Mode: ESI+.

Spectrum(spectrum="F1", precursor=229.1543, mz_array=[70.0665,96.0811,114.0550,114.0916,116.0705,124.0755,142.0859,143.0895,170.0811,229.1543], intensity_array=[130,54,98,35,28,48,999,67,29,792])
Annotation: [M]+ of C11H21N2O3; best candidate, uncertain: Tmap, CC(C(=O)N1CCCC1C(=O)[O-])[N+](C)(C)C. tR 24 s.
Peaks:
  96.0811: C6H10N+
  114.0550: C5H8NO2+
  124.0755: C7H10NO+
  142.0859: C7H12NO2+
  229.1543: C11H21N2O3+ (precursor)
Candidates, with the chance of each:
  Tmap, CC(C(=O)N1CCCC1C(=O)[O-])[N+](C)(C)C as [M]+, p=69%
  C[N+](C)(C)CCC(=O)N1CCCC1C(=O)O as [M]+ (in silico), p=3%
  something else, p=28%

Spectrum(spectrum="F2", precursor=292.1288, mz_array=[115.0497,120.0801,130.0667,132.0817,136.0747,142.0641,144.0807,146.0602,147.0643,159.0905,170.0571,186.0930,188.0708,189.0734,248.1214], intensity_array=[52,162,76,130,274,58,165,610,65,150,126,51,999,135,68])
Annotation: Tentatively NC(CO)C(=O)NC(Cc1c[nH]c2ccccc12)C(=O)O or a related isomer (C14H17N3O4, [M+H]+). Class: Carboxylic acids and derivatives. tR 91 s.
Peaks:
  115.0497: C4H7N2O2+
  120.0801: C8H10N+
  132.0817: C9H10N+
  142.0641: C10H8N+
  144.0807: C10H10N+
  146.0602: C9H8NO+
  170.0571: C6H8N3O3+
  188.0708: C11H10NO2+
Candidates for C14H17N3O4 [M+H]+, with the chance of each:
  NC(CO)C(=O)NC(Cc1c[nH]c2ccccc12)C(=O)O, p=68%
  something else, p=32%

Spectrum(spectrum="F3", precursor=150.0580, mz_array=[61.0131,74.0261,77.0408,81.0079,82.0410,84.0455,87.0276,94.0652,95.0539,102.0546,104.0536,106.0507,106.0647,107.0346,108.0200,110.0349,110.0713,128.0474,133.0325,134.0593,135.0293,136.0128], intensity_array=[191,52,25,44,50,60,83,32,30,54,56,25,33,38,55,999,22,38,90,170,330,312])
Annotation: Ion formula probably C5H12NO2S+. Some main peaks are unassigned, so the spectrum may be mixed. tR 20 s.

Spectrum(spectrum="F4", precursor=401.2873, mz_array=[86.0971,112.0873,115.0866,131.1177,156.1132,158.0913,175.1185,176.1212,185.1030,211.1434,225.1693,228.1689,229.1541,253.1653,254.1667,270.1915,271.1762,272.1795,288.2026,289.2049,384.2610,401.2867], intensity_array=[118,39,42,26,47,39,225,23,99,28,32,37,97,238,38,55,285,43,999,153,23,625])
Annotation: Likely leucylisoleucylarginine, CCC(C)C(NC(=O)C(N)CC(C)C)C(=O)NC(CCCN=C(N)N)C(=O)O or a close isomer (C18H36N6O4, [M+H]+). Class: Polypeptides. tR 186 s.
Peaks:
  86.0971: C5H12N+
  115.0866: C5H11N2O+
  156.1132: C7H14N3O+
  175.1185: C6H15N4O2+
  185.1030: C7H13N4O2+
  229.1541: C11H21N2O3+
  253.1653: C12H21N4O2+
  270.1915: C12H24N5O2+
  271.1762: C12H23N4O3+
  288.2026: C12H26N5O3+
  401.2867: C18H37N6O4+ (precursor)

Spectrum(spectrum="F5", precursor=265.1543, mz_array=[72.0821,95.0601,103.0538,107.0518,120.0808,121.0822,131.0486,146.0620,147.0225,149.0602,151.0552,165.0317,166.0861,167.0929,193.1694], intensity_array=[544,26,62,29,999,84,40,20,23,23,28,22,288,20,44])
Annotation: C14H21N2O3+; most likely C14H20N2O3 as [M+H]+. No structure assigned. Class: Carboxylic acids and derivatives. tR 130 s.
Peaks:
  103.0538: C8H7+
  120.0808: C8H10N+
  131.0486: C9H7O+
  166.0861: C9H12NO2+
  193.1694: C12H21N2+
Candidates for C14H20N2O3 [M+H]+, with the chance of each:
  Valylphenylalanine, CC(C)C(N)C(=O)NC(Cc1ccccc1)C(=O)O, p=10%
  something else, p=90%

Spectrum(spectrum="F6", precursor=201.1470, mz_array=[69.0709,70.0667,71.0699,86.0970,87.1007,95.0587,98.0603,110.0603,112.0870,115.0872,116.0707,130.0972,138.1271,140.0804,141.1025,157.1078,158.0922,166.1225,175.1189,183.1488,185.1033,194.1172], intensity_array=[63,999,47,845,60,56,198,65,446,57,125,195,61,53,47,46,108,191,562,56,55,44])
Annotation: Low-mass fragments fit 158.0922 C6H12N3O2+, 130.0972 C5H12N3O+. No confident formula. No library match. tR 186 s.

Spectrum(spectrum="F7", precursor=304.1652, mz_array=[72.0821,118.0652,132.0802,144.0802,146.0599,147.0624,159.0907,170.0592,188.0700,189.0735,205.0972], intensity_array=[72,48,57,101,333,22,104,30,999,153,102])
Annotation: Tentatively Val-trp, CC(C)C(N)C(=O)NC(Cc1c[nH]c2ccccc12)C(=O)O or a related isomer (C16H21N3O3, [M+H]+). Class: Carboxylic acids and derivatives. tR 176 s.
Peaks:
  118.0652: C8H8N+
  132.0802: C9H10N+
  144.0802: C10H10N+
  146.0599: C9H8NO+
  159.0907: C10H11N2+
  188.0700: C11H10NO2+
  205.0972: C11H13N2O2+
Candidates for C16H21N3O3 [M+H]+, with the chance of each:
  Val-trp, CC(C)C(N)C(=O)NC(Cc1c[nH]c2ccccc12)C(=O)O, p=63%
  2-(2-aminopentanoylamino)-3-(1H-indol-3-yl)propanoic acid, CCCC(N)C(=O)NC(Cc1c[nH]c2ccccc12)C(=O)O, p=7%
  tryptophylvaline, CC(C)C(NC(=O)C(N)Cc1c[nH]c2ccccc12)C(=O)O, p=4%
  something else, p=26%

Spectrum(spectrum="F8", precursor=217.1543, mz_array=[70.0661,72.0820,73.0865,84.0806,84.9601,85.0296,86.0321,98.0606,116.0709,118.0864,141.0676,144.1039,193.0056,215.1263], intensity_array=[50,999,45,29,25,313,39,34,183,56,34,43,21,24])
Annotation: Composition C10H21N2O3+; not identified further. A better scan would help confirm this. tR 29 s.

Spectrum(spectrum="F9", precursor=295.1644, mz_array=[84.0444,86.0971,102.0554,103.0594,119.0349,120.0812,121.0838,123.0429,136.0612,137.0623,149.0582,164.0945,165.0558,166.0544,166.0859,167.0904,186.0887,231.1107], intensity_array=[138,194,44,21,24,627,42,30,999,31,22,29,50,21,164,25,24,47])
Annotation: C15H23N2O4+; most likely C15H22N2O4 as [M+H]+. No structure assigned. Class: Carboxylic acids and derivatives. tR 66 s.
Peaks:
  84.0444: C4H6NO+
  86.0971: C5H12N+
  102.0554: C4H8NO2+
  120.0812: C8H10N+
  136.0612: C4H10NO4+
  165.0558: C9H9O3+
  166.0859: C9H12NO2+
Candidates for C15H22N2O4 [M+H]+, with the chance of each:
  H-Leu-Tyr-OH, CC(C)CC(N)C(=O)NC(Cc1ccc(O)cc1)C(=O)O, p=12%
  Ile-Tyr, CCC(C)C(N)C(=O)NC(Cc1ccc(O)cc1)C(=O)O, p=3%
  something else, p=85%

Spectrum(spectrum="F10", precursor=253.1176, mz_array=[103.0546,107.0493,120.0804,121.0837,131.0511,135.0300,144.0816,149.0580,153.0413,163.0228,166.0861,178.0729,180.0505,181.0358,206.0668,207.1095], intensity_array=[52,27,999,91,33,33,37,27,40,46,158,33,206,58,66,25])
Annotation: Tentatively Ser-phe, NC(CO)C(=O)NC(Cc1ccccc1)C(=O)O or a related isomer (C12H16N2O4, [M+H]+). Class: Carboxylic acids and derivatives. tR 51 s.
Peaks:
  103.0546: C8H7+
  120.0804: C8H10N+
  166.0861: C9H12NO2+
Candidates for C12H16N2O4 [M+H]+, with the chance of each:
  Ser-phe, NC(CO)C(=O)NC(Cc1ccccc1)C(=O)O, p=65%
  something else, p=35%

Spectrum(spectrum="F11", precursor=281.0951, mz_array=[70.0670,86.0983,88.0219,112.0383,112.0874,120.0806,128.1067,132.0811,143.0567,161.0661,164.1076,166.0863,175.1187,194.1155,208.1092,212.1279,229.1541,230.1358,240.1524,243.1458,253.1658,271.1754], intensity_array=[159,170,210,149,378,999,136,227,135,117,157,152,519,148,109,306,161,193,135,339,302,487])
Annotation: Composition C13H17N2O3S+; not identified further. A better scan would help confirm this. tR 189 s.

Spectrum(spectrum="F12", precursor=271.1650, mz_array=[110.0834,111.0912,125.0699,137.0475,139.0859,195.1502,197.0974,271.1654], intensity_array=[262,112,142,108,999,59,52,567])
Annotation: Formula candidates: C13H23N2O4+ 0.54. Top candidate: [M+H]+ of C13H22N2O4. Under C13H23N2O4+: assigned ions: 195.1502 C11H19N2O+, 139.0859 C7H11N2O+, 111.0912 C6H11N2+. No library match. tR 68 s.

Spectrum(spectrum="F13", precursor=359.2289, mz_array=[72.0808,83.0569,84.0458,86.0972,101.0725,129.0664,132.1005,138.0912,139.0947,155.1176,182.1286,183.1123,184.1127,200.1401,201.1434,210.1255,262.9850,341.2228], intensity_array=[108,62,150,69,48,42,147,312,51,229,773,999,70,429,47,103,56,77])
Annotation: Tentatively Gln-Val-Leu, CC(C)CC(NC(=O)C(NC(=O)C(N)CCC(N)=O)C(C)C)C(=O)O or a related isomer (C16H30N4O5, [M+H]+). Class: Carboxylic acids and derivatives. tR 145 s.
Peaks:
  72.0808: C4H10N+
  86.0972: C5H12N+
  129.0664: C5H9N2O2+
  138.0912: C8H12NO+
  155.1176: C8H15N2O+
  182.1286: C9H16N3O+
  183.1123: C9H15N2O2+
  200.1401: C9H18N3O2+
  210.1255: C12H18O3+•
Candidates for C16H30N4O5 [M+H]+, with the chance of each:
  Gln-Val-Leu, CC(C)CC(NC(=O)C(NC(=O)C(N)CCC(N)=O)C(C)C)C(=O)O, p=37%
  Gln-Val-Ile, CCC(C)C(NC(=O)C(NC(=O)C(N)CCC(N)=O)C(C)C)C(=O)O, p=11%
  something else, p=52%

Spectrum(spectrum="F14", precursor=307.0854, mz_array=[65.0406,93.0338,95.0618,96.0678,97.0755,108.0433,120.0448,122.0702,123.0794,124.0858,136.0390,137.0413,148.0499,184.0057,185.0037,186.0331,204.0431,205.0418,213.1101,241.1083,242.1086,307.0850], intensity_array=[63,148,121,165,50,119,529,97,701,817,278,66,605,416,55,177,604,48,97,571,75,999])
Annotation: Composition C13H15N4O3S+; not identified further. Class: Benzene and substituted derivatives. tR 184 s.
Peaks:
  93.0338: C6H5O+
  97.0755: C5H9N2+
  108.0433: C4H4N4+•
  120.0448: C7H6NO+
  136.0390: C7H6NO2+
  148.0499: C7H6N3O+
  184.0057: C7H6NO3S+
  186.0331: C6H8N3O2S+
  204.0431: C6H10N3O3S+
  241.1083: C13H13N4O+
  307.0850: C13H15N4O3S+ (precursor)

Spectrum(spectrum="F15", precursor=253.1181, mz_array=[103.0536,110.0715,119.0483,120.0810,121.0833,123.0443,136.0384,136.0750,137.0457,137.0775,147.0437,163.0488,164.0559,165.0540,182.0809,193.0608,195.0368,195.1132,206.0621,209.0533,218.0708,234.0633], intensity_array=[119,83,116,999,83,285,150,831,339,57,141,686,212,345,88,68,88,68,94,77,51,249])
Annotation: C12H17N2O4+; most likely C12H16N2O4 as [M+H]+. No structure assigned. Class: Carboxylic acids and derivatives. tR 28 s.
Peaks:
  103.0536: C8H7+
  119.0483: C8H7O+
  120.0810: C8H10N+
  123.0443: C7H7O2+
  136.0384: C7H6NO2+
  136.0750: C8H10NO+
  147.0437: C9H7O2+
  165.0540: C9H9O3+
  182.0809: C9H12NO3+
  193.0608: C9H9N2O3+
  195.1132: C10H15N2O2+
Candidates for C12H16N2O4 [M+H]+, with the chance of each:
  CC(N)C(=O)NC(Cc1ccc(O)cc1)C(=O)O, p=23%
  H-Beta-Ala-Tyr-OH, NCCC(=O)NC(Cc1ccc(O)cc1)C(=O)O, p=8%
  something else, p=69%

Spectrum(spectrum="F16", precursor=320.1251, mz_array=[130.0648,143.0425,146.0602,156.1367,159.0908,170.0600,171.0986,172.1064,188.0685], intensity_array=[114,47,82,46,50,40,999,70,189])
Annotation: Composition C15H18N3O5+; not identified further. A better scan would help confirm this. tR 114 s.

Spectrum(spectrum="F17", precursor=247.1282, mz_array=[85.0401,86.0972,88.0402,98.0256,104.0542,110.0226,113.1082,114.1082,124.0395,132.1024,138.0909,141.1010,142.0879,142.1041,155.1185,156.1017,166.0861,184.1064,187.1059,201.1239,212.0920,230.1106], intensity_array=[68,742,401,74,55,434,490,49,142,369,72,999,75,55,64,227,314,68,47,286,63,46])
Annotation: Tentatively aspartylleucine, CC(C)CC(NC(=O)C(N)CC(=O)O)C(=O)O or a related isomer (C10H18N2O5, [M+H]+). Class: Carboxylic acids and derivatives. tR 43 s.
Peaks:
  85.0401: C3H5N2O+
  86.0972: C5H12N+
  88.0402: C3H6NO2+
  113.1082: C6H13N2+
  124.0395: C6H6NO2+
  132.1024: C6H14NO2+
  138.0909: C8H12NO+
  155.1185: C8H15N2O+
  156.1017: C8H14NO2+
  166.0861: C9H12NO2+
  201.1239: C9H17N2O3+
  212.0920: C10H14NO4+
Candidates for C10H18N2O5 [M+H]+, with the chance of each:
  aspartylleucine, CC(C)CC(NC(=O)C(N)CC(=O)O)C(=O)O, p=63%
  Asp-Ile, CCC(C)C(NC(=O)C(N)CC(=O)O)C(=O)O, p=8%
  something else, p=29%

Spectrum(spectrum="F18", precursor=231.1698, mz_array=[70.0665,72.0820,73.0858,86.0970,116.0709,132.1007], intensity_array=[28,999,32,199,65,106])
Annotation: Composition C11H23N2O3+; not identified further. A better scan would help confirm this. tR 73 s.

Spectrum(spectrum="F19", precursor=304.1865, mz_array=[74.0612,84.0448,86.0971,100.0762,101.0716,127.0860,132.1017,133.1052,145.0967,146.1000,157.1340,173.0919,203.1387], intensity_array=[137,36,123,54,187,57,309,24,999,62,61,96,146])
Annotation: C13H26N3O5+; most likely C13H25N3O5 as [M+H]+. No structure assigned. tR 68 s.
Peaks:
  74.0612: C3H8NO+
  86.0971: C5H12N+
  100.0762: C5H10NO+
  101.0716: C4H9N2O+
  127.0860: C6H11N2O+
  132.1017: C6H14NO2+
  145.0967: C6H13N2O2+
  157.1340: C8H17N2O+
  173.0919: C7H13N2O3+
  203.1387: C9H19N2O3+
Candidates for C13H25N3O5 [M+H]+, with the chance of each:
  Thr-Ala-Leu, CC(C)CC(NC(=O)C(C)NC(=O)C(N)C(C)O)C(=O)O, p=10%
  Thr-Ala-Ile, CCC(C)C(NC(=O)C(C)NC(=O)C(N)C(C)O)C(=O)O, p=10%
  something else, p=80%

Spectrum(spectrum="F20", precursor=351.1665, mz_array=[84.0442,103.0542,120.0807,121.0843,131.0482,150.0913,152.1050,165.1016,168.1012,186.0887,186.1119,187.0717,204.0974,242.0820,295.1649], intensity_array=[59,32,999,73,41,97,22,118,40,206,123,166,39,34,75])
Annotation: Likely Phe-Gln-Gly, NC(=O)CCC(NC(=O)C(N)Cc1ccccc1)C(=O)NCC(=O)O or a close isomer (C16H22N4O5, [M+H]+). tR 35 s.
Peaks:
  84.0442: C4H6NO+
  120.0807: C8H10N+
  150.0913: C9H12NO+
  165.1016: C9H13N2O+
  168.1012: C9H14NO2+
  186.1119: C9H16NO3+
  187.0717: C7H11N2O4+
  295.1649: C15H23N2O4+
Candidates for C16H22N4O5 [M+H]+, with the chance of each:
  Phe-Gln-Gly, NC(=O)CCC(NC(=O)C(N)Cc1ccccc1)C(=O)NCC(=O)O, p=76%
  something else, p=24%

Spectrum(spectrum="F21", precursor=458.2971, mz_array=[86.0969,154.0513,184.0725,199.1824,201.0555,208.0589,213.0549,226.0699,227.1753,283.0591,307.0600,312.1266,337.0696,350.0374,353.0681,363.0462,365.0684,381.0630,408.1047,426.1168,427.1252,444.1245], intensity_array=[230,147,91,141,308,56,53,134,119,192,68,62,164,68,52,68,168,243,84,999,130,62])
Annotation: Ion formula probably C21H40N5O6+. A better scan would help confirm this. Some main peaks are unassigned, so the spectrum may be mixed. tR 190 s.

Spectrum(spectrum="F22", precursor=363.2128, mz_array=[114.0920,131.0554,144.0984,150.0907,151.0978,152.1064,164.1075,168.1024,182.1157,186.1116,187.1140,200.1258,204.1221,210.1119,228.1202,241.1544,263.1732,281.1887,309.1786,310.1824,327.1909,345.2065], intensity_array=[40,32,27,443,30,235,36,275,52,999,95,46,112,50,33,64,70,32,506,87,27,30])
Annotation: C16H31N2O7+; most likely C16H30N2O7 as [M+H]+. No structure assigned. tR 97 s.
Peaks:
  150.0907: C9H12NO+
  152.1064: C9H14NO+
  168.1024: C9H14NO2+
  186.1116: C9H16NO3+
  204.1221: C9H18NO4+
  241.1544: C12H21N2O3+

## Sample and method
Source given for the study: food metagenome
Mass spectrometer: maXis
Method: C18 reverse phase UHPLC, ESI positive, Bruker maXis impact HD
Setting: solid material, frozen
Extract: ethanol-water (19:1)
Material: Trout_raw
Study: GFOP - Food - Beverage - Data set 1
